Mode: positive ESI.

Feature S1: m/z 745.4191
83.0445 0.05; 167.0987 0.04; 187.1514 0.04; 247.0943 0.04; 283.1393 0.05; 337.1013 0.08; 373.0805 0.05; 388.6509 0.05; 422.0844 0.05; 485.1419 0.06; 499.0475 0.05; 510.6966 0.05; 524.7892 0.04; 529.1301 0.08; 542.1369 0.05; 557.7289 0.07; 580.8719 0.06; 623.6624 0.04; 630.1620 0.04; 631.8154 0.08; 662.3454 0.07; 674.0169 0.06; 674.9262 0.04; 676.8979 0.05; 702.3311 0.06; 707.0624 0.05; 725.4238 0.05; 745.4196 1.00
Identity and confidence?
Best ion formula, uncertain: C32H66NaO17+. Another ion of the same compound would help confirm this. It comes off at 165 s.

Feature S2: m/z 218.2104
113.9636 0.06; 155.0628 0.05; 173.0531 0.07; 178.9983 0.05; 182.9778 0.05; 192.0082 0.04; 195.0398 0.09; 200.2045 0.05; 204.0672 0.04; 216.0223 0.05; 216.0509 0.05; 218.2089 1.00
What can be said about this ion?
The ion is C12H28NO2+. A better scan would help confirm this. It comes off at 173 s.

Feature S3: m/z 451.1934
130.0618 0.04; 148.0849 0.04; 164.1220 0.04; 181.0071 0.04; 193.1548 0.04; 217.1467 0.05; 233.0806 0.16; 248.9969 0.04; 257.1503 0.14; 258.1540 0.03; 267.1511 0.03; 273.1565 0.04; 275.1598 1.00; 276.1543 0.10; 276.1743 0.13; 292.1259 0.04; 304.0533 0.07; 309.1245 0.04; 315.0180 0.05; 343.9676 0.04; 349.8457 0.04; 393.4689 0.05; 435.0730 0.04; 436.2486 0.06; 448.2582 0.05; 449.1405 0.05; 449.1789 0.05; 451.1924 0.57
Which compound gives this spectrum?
Best ion formula, uncertain: C21H32NaO9+. Confidence 0.68. It comes off at 178 s.
Fragment ions: m/z 193.1548 C11H22NaO+; m/z 233.0806 C13H13O4+; m/z 248.9969 C9H6NaO7+; m/z 275.1598 C15H24NaO3+; m/z 451.1924 C21H32NaO9+ precursor

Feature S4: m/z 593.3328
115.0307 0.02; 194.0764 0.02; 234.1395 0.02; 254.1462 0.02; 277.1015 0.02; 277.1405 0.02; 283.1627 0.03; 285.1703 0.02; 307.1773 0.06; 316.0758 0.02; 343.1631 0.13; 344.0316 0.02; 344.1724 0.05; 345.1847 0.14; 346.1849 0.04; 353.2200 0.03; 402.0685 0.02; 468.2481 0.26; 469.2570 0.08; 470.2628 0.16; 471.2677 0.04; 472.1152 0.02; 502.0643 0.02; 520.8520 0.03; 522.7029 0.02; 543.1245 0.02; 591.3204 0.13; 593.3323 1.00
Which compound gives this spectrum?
Likely formula C33H44N4O6 ([M+H]+, ion C33H45N4O6+). Confidence 0.83. It comes off at 181 s.
Possible structures for C33H44N4O6 [M+H]+ (probability): Urobilinogen, CCC1=C(C)C(Cc2[nH]c(Cc3[nH]c(CC4NC(=O)C(C)=C4CC)c(C)c3CCC(=O)O)c(CCC(=O)O)c2C)NC1=O: 0.47; CCC1=C(C)C(CC2=C(C)C(CCC(=O)O)C(=Cc3[nH]c(C=C4N=C(O)C(C)C4CC)c(C)c3CCC(=O)O)N2)NC1=O: 0.05; not listed: 0.48
Fragment ions: m/z 194.0764 C5H12N3O5+; m/z 277.1015 C22H13+; m/z 344.1724 C22H22N3O+; m/z 345.1847 C24H25O2+; m/z 469.2570 C28H37O6+; m/z 593.3323 C33H45N4O6+ precursor

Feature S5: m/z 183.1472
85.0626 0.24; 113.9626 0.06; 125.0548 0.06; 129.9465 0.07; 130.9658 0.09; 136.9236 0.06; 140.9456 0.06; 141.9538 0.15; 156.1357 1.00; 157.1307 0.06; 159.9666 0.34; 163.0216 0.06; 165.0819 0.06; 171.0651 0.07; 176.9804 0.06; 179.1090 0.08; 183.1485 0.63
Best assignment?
The ion is C10H19N2O+. A better scan would help confirm this. Much of the strong signal is not assigned to this ion. It comes off at 178 s.

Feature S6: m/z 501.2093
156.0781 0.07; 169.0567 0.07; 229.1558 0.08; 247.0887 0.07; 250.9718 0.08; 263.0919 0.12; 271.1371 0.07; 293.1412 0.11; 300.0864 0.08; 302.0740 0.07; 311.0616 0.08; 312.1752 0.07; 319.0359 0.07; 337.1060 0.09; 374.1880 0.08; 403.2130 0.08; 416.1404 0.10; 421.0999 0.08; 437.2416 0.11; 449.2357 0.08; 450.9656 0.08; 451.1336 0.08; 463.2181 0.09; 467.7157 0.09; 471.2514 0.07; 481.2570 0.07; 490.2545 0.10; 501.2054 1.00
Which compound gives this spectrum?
The ion is C25H34NaO9+. Another ion of the same compound would help confirm this. It comes off at 167 s.

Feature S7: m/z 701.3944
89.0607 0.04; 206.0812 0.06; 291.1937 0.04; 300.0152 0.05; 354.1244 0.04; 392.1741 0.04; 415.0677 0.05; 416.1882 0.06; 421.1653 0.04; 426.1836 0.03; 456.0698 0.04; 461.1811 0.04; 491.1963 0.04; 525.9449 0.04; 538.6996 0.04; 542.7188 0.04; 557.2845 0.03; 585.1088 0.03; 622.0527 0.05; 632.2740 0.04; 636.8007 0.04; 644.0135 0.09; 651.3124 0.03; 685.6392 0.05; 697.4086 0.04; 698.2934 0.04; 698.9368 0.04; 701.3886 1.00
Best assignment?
The ion is C30H62NaO16+. Another ion of the same compound would help confirm this. It comes off at 163 s.

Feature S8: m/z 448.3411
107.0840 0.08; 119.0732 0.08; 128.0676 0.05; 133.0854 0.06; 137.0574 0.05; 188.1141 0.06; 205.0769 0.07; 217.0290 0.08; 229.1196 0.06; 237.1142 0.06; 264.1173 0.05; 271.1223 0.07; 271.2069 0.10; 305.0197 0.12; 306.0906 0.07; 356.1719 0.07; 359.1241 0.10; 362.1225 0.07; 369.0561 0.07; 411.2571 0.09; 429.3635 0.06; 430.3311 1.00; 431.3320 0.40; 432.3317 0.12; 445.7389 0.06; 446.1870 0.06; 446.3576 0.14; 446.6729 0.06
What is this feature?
Best ion formula, uncertain: C27H46NO4+. Confidence 0.80. It comes off at 185 s.
Fragment ions: m/z 107.0840 C8H11+; m/z 137.0574 C8H9O2+; m/z 229.1196 C15H17O2+; m/z 271.2069 C19H27O+; m/z 430.3311 C27H44NO3+ (loss of H2O)

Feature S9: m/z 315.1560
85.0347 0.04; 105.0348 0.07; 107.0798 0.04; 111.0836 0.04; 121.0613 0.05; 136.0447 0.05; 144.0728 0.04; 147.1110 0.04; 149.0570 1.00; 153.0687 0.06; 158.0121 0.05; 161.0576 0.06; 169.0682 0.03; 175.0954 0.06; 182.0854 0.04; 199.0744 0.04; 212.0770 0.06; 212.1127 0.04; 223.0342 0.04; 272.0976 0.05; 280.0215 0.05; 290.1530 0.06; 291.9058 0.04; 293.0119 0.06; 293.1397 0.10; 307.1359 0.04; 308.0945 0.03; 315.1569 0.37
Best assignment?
The ion is C19H23O4+. A better scan would help confirm this. Much of the strong signal is not assigned to this ion. It comes off at 159 s.

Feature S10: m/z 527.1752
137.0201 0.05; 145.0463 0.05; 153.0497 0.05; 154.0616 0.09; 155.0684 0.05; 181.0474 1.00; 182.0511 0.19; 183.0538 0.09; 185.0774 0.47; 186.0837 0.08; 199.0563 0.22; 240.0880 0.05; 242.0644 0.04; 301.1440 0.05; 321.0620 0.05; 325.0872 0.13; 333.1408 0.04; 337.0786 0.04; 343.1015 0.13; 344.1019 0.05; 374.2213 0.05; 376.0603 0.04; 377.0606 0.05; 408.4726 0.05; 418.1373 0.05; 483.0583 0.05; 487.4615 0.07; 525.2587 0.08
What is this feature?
Tentatively COc1cc(C(=O)OCC2OC(Oc3cc(OC)c(OC)c(OC)c3)C(O)C(O)C2O)cc(OC)c1O or a related isomer (C24H30O13, [M+H]+). A better scan would help confirm this. Confidence 0.52. It comes off at 171 s.
Fragment ions: m/z 155.0684 C8H11O3+; m/z 181.0474 C9H9O4+; m/z 301.1440 C18H21O4+; m/z 325.0872 C15H17O8+; m/z 337.0786 C12H17O11+; m/z 343.1015 C15H19O9+

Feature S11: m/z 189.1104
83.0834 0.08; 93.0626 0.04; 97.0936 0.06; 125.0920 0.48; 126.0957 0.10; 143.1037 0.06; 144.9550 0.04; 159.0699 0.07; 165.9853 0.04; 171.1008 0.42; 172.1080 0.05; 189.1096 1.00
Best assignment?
[M+H]+ of C9H16O4; best candidate, uncertain: Azelaic acid, O=C(O)CCCCCCCC(=O)O. It comes off at 167 s.

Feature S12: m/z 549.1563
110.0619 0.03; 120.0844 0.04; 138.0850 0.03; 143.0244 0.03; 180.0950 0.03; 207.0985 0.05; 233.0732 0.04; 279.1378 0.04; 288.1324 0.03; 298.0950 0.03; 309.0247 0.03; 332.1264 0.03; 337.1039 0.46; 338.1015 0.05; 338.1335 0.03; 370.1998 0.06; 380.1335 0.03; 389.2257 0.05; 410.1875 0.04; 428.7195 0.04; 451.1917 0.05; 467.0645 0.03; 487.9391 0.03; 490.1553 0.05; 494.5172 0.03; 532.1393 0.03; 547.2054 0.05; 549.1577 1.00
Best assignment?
Likely formula C24H30O13 ([M+Na]+, ion C24H30NaO13+). Another ion of the same compound would help confirm this. Confidence 0.73. It comes off at 172 s.
Fragment ions: m/z 279.1378 C19H19O2+; m/z 309.0247 C13H9O9+; m/z 337.1039 C18H18NaO5+; m/z 549.1577 C24H30NaO13+ precursor

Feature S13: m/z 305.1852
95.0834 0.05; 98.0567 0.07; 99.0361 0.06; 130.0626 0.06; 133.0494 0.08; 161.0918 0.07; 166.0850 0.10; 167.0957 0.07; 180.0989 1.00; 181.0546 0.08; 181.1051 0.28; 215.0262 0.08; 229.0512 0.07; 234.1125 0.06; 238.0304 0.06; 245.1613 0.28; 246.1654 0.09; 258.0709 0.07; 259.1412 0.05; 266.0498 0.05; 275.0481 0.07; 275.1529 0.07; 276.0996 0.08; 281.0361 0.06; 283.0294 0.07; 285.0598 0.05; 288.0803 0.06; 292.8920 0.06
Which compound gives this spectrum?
The ion is C17H25N2O3+. A better scan would help confirm this. Much of the strong signal is not assigned to this ion. It comes off at 171 s.

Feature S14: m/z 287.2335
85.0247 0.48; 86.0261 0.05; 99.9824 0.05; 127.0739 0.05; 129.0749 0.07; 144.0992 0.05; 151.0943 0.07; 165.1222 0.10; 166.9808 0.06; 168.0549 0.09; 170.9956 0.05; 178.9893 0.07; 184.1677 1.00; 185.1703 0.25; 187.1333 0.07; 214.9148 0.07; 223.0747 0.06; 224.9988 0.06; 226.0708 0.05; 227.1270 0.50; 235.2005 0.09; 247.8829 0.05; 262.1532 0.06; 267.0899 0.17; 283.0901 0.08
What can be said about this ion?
The ion is C15H31N2O3+. A better scan would help confirm this. It comes off at 172 s.

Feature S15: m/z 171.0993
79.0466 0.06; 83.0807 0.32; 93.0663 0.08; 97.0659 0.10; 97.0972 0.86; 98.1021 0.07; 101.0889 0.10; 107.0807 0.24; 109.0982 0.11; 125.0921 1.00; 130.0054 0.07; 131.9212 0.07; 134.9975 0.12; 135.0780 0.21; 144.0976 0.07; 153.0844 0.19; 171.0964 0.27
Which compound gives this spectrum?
Precursor loses 2 H2O to 135.0780. No formula scored well. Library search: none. It comes off at 167 s.

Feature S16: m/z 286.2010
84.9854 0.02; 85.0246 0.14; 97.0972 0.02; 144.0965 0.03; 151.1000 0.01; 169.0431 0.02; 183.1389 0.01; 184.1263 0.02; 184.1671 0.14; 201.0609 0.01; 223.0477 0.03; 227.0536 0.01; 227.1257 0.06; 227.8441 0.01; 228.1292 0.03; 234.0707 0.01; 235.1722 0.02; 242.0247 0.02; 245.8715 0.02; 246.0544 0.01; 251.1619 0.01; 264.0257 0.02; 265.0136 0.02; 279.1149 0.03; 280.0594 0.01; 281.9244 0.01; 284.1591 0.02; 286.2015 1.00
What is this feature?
Best ion formula, uncertain: C15H28NO4+. It comes off at 172 s.

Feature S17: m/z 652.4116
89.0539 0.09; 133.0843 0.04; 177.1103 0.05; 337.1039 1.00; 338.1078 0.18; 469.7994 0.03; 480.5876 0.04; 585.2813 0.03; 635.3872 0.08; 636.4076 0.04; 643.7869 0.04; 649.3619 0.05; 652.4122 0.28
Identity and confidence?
Best ion formula, uncertain: C28H62NO15+. A better scan would help confirm this. It comes off at 161 s.

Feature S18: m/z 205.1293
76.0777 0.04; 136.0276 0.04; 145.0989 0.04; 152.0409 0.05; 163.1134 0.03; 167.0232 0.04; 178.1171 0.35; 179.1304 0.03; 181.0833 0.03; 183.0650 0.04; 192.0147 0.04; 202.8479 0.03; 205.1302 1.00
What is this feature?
The ion is C10H18N2NaO+. A better scan would help confirm this. It comes off at 178 s.

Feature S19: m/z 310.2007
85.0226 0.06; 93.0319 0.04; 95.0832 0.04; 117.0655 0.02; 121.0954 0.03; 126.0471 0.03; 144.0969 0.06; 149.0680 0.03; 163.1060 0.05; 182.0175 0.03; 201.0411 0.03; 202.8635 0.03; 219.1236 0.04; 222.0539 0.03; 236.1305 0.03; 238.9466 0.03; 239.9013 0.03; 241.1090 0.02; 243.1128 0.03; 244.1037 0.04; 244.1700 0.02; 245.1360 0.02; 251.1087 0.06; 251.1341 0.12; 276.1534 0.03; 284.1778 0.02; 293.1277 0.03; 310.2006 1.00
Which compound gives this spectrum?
Best ion formula, uncertain: C17H28NO4+. A better scan would help confirm this. It comes off at 186 s.

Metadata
Species: Homo sapiens
Instrument: maXis
Study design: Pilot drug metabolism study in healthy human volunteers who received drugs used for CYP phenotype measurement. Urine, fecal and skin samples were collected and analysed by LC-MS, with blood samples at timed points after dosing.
Clinical group: healthy
Material: feces
Dataset: DrugMetabolism
Accession: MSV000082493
